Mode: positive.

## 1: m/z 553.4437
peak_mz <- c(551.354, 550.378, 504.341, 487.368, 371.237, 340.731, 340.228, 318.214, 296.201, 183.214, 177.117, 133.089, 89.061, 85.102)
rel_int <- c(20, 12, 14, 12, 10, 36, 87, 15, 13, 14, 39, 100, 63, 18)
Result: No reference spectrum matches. No formula scored well. Low-mass fragments fit 89.061 C4H9O2+, 85.102 C6H13+. Possible markers: 89.061 (polyethylene glycol unit). Retention time: 451 s.

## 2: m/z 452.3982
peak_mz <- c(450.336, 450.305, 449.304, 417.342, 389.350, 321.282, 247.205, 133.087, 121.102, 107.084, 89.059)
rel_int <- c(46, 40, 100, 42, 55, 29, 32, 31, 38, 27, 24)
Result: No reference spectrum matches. No formula scored well. Low-mass fragments fit 121.102 C9H13+, 89.059 C4H9O2+. Possible markers: 89.059 (polyethylene glycol unit). Retention time: 490 s.

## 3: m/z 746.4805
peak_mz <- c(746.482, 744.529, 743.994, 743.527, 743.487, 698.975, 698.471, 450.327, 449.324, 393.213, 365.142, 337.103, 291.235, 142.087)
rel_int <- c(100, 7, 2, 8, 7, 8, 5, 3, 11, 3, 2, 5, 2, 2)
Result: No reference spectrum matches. No formula scored well. Losses from the precursor: CH4S to 698.471. Retention time: 545 s.

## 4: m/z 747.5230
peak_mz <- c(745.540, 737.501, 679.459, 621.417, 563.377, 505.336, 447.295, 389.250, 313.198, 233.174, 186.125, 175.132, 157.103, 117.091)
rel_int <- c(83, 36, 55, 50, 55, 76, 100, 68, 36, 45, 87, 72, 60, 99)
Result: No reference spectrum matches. Candidate ion formulas, none certain: C40H75O12+ (score 0.14, explains 85%). Losses from the precursor: C5H8 to 679.459. Retention time: 554 s.

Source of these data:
Organism: Homo sapiens
MS platform: impact
Method: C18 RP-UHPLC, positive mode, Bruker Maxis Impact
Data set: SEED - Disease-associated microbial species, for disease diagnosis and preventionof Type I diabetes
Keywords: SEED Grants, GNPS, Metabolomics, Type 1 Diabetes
